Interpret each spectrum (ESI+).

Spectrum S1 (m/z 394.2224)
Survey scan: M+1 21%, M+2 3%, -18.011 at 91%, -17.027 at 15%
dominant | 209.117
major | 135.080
Main product ions: 209.117 C12H17O3+, 135.080 C9H11O+. Likely Bisphenol A bis(2,3-dihydroxypropyl) ether, CC(C)(c1ccc(OCC(O)CO)cc1)c1ccc(OCC(O)CO)cc1 (C21H28O6, [M+NH4]+). Class: Benzene and substituted derivatives. It comes off at 274 s.
Ranked candidates for C21H28O6 [M+NH4]+: Bisphenol A bis(2,3-dihydroxypropyl) ether, CC(C)(c1ccc(OCC(O)CO)cc1)c1ccc(OCC(O)CO)cc1 (89%); something else (11%)

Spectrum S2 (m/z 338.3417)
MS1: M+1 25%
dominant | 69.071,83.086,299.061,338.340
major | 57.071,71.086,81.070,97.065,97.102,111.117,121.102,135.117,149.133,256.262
Not annotated. It comes off at 274 s.

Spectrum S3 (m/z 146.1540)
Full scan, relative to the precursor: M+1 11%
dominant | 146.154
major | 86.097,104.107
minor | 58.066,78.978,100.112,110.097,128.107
Losses from the precursor: C3H6 to 104.107, C2H6O to 100.112. Fragments: 104.107 C5H14NO+, 100.112 C6H14N+, 86.097 C5H12N+. Likely formula C8H19NO ([M+H]+, ion C8H20NO+). Class: Organonitrogen compounds. It comes off at 270 s.
Ranked candidates for C8H19NO [M+H]+: N-ethyl-N-propylpropan-1-amine oxide, CCC[N+]([O-])(CC)CCC (31%); CCCC[N+](C)([O-])CCC (in silico) (6%); something else (63%)

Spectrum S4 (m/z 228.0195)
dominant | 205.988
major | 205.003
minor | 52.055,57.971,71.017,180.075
Reads as inorganic or metal-containing ion. This scan alone may not settle the call. The spectrum may be mixed. It comes off at 273 s.

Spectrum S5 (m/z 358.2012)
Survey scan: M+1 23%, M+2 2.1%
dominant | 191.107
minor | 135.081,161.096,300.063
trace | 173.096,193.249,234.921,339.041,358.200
Fragments: 191.107 C12H15O2+, 161.096 C11H13O+. Likely Bisphenol A diglycidyl ether, CC(C)(c1ccc(OCC2CO2)cc1)c1ccc(OCC2CO2)cc1 (C21H24O4, [M+NH4]+). Class: Benzene and substituted derivatives. It comes off at 271 s.
Ranked candidates for C21H24O4 [M+NH4]+: Bisphenol A diglycidyl ether, CC(C)(c1ccc(OCC2CO2)cc1)c1ccc(OCC2CO2)cc1 (89%); something else (11%)

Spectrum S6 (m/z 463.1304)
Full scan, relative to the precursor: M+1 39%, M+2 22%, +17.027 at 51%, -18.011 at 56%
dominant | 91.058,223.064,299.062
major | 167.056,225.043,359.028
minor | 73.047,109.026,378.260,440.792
Peaks explained: 109.026 C4H4F3+, 91.058 C4H11S+. Best ion formula, uncertain: C23H22F3N2O3S+. Class: Organooxygen compounds. It comes off at 271 s.

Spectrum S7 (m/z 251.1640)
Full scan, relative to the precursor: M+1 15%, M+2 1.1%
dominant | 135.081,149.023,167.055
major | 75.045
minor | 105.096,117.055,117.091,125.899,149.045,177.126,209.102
Main product ions: 135.081 C9H11O+, 75.045 C3H7O2+. Best ion formula, uncertain: C15H23O3+. Some main peaks are unassigned, so the spectrum may be mixed. It comes off at 271 s.

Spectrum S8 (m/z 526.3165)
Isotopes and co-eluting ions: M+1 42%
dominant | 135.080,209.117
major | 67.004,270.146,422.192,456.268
Likely formula C31H40O6 ([M+NH4]+, ion C31H44NO6+). Class: Benzene and substituted derivatives. This scan alone may not settle the call. It comes off at 273 s.
Ranked candidates for C31H40O6 [M+NH4]+: CC(C)OCC(O)COc1ccc(C(C)(C)c2ccc(OCC(O)COCc3ccccc3)cc2)cc1 (in silico) (17%); something else (83%)

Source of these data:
Sample origin: Homo sapiens
Mass spectrometer: Thermo Scientific Q Exactive Orbitrap
Treatment: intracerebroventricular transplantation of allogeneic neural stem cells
Material: cerebrospinal fluid
Method: lipidomics positive mode
Clinical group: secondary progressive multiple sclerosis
Time: 12 months after transplantation
Sample metadata: time group: FU12
Data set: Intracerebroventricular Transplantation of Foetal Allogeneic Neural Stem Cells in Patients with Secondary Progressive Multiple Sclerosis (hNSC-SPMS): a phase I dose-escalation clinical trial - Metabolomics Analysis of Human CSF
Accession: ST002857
